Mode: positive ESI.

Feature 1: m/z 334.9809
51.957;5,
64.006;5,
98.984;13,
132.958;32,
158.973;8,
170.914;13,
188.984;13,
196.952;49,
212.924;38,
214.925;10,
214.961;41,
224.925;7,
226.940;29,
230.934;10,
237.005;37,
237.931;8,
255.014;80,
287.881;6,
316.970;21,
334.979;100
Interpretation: Reads as inorganic or metal-containing ion. RT = 121 s

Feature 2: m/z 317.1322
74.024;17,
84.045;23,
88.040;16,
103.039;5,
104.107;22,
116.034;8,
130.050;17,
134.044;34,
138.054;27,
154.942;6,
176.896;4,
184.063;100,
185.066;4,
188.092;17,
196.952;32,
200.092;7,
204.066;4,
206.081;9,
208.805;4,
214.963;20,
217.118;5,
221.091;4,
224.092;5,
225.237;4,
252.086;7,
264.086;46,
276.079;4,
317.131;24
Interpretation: Likely formula C13H20N2O7 ([M+H]+, ion C13H21N2O7+). A better scan would help confirm this. RT = 121 s.
Chance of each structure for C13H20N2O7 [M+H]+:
- COC1=C(NC(CCC(N)=O)C(=O)O)CC(O)(CO)CC1=O 17%
- not listed 83%
Fragment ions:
- 317.131 precursor
- 264.086 C13H14NO5+ (loss of 2 H2O + NH3)
- 252.086 C12H14NO5+ (loss of CH7NO2)
- 224.092 C11H14NO4+ (loss of C2H7NO3)
- 217.118 C9H17N2O4+ (loss of C4H4O3)
- 206.081 C11H12NO3+ (loss of C2H9NO4)
- 200.092 C9H14NO4+ (loss of C4H7NO3)
- 188.092 C8H14NO4+ (loss of C5H7NO3)
- 184.063 C11H8N2O+•
- 138.054 C7H8NO2+ (loss of C6H13NO5)
- 134.044 C4H8NO4+ (loss of C9H13NO3)
- 130.050 C5H8NO3+ (loss of C8H13NO4)
- 116.034 C4H6NO3+
- 104.107 C5H14NO+
- 103.039 C4H7O3+
- 88.040 C3H6NO2+
- 84.045 C4H6NO+
- 74.024 C2H4NO2+

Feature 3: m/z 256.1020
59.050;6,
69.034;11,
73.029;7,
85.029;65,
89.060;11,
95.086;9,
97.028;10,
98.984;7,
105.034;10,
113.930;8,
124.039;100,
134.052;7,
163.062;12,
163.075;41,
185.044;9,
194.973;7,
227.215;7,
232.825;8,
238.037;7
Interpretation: Composition C8H18NO8+; not identified further. A better scan would help confirm this. RT = 124 s.
Fragment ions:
- 185.044 C8H9O5+ (loss of H9NO3)
- 105.034 C7H5O+ (loss of CH13NO7)
- 97.028 C5H5O2+ (loss of C3H13NO6)
- 95.086 C7H11+ (loss of CH7NO8)
- 89.060 C4H9O2+ (loss of C4H9NO6)
- 85.029 C4H5O2+ (loss of C4H13NO6)
- 73.029 C3H5O2+ (loss of C5H13NO6)
- 69.034 C4H5O+ (loss of C4H13NO7)
- 59.050 C3H7O+ (loss of C5H11NO7)

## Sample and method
The study covers: Bacteria, Fungi
Acquired on: Q Exactive Plus
Setting: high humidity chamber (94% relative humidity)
Material: building material coupon swab
Title: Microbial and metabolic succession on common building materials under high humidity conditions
